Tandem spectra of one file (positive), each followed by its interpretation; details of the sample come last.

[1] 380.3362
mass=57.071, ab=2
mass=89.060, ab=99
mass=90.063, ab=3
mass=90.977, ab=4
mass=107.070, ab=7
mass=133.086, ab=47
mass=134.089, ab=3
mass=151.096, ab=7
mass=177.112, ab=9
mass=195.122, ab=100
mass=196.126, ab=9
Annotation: Peaks explained: 195.122 C8H19O5+, 151.096 C6H15O4+, 107.070 C4H11O3+. [M+NH4]+ of C20H42O5; a weak lead is 3,6,9,12-Tetraoxatetracosan-1-ol, CCCCCCCCCCCCOCCOCCOCCOCCO or something close to it. Confidence 0.69. Eluted at 5.9 min.
Candidates for C20H42O5 [M+NH4]+, with the chance of each: 3,6,9,12-Tetraoxatetracosan-1-ol, CCCCCCCCCCCCOCCOCCOCCOCCO (0.69) | 2-[2-[2-(2-dodecan-2-yloxyethoxy)ethoxy]ethoxy]ethanol, CCCCCCCCCCC(C)OCCOCCOCCOCCO (0.09) | 2-[2-[2-(2-dodecan-3-yloxyethoxy)ethoxy]ethoxy]ethanol, CCCCCCCCCC(CC)OCCOCCOCCOCCO (0.06) | not listed (0.16)

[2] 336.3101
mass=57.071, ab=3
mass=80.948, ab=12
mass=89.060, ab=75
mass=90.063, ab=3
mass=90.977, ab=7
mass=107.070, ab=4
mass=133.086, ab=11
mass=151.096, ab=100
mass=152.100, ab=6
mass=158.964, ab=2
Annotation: Main product ions: 151.096 C6H15O4+, 107.070 C4H11O3+. [M+NH4]+ of C18H38O4; probably Triethylene Glycol Monododecyl Ether, CCCCCCCCCCCCOCCOCCOCCO or a near isomer. Confidence 0.78. Eluted at 5.9 min.
Candidates for C18H38O4 [M+NH4]+, with the chance of each: Triethylene Glycol Monododecyl Ether, CCCCCCCCCCCCOCCOCCOCCO (0.78) | 2-[2-(2-dodecan-2-yloxyethoxy)ethoxy]ethanol, CCCCCCCCCCC(C)OCCOCCOCCO (0.05) | 2-[2-(2-dodecan-3-yloxyethoxy)ethoxy]ethanol, CCCCCCCCCC(CC)OCCOCCOCCO (0.04) | not listed (0.13)

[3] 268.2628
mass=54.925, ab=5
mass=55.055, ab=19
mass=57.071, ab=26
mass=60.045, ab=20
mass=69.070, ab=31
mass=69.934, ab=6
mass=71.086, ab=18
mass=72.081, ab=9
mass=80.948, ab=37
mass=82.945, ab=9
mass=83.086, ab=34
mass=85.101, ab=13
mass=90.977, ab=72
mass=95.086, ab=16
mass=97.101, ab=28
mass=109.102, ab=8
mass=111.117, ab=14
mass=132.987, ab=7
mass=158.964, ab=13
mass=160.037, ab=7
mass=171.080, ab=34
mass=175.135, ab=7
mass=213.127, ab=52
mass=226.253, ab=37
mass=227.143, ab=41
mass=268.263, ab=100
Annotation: Precursor loses C2H2O to 226.253. Tentative composition C17H34NO+. A better scan would help confirm this. Confidence 0.78. Eluted at 5.9 min.
Candidates for C17H33NO [M+H]+, with the chance of each: N-[(E)-pentadec-2-enyl]acetamide, CCCCCCCCCCCCC=CCNC(C)=O (0.27) | not listed (0.73)

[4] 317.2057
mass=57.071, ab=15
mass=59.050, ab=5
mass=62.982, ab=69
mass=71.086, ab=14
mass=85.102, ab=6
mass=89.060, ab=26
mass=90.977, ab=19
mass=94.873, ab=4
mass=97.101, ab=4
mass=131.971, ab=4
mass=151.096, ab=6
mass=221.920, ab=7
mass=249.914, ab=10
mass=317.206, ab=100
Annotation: Small ions: 151.096 C6H15O4+, 97.101 C7H13+, 89.060 C4H9O2+, 85.102 C6H13+. Eluted at 6.0 min.

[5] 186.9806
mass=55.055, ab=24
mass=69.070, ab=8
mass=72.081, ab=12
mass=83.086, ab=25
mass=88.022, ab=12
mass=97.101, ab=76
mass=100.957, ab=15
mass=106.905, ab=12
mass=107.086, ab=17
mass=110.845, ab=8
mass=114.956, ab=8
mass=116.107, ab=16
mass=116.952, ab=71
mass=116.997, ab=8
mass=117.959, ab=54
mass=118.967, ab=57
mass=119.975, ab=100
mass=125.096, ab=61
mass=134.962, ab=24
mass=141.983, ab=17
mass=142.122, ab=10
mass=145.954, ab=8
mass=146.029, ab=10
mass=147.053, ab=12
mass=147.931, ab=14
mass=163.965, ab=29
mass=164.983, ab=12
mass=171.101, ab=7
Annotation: Likely inorganic or metal-containing ion. Confidence 0.80. Eluted at 6.0 min.

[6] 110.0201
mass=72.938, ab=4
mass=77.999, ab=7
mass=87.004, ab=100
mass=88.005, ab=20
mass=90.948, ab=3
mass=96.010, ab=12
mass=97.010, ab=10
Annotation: Probably not a sample metabolite as such: magnesium adduct ion, MgC2H4N3O+. A better scan would help confirm this. Confidence 0.89. Eluted at 6.0 min.

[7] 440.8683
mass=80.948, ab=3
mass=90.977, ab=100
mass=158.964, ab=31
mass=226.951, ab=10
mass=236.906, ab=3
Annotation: Likely inorganic or metal-containing ion. Confidence 0.80. Eluted at 6.0 min.

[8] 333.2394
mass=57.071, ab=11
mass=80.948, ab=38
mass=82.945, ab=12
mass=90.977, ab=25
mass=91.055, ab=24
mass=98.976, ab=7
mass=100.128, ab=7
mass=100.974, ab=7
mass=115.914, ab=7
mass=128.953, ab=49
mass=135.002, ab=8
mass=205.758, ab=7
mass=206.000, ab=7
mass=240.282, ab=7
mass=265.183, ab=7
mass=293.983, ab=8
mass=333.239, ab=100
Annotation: The ion is C19H34NaO3+. This ion alone may not settle the call. Eluted at 6.0 min.

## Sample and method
Source: Homo sapiens
Instrument: Q Exactive
Sample: material: blood plasma
Data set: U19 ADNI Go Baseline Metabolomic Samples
